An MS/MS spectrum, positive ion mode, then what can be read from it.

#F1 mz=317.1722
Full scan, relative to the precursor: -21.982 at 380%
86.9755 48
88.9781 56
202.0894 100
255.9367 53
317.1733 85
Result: Best ion formula, uncertain: C17H26NaO4+. This ion alone may not settle the call. Some main peaks are unassigned, so the spectrum may be mixed. Observed at 1576 s. Energy setting: 23.

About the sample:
Species: Homo sapiens
Mass spectrometer: Thermo Orbitrap Exploris 240
Strain: HFF-hTERT fibroblasts
Time: 48 hours post infection
Material: cultured fibroblast cells
Treatment: HCMV infection (TB40/E-GFP)
Sample: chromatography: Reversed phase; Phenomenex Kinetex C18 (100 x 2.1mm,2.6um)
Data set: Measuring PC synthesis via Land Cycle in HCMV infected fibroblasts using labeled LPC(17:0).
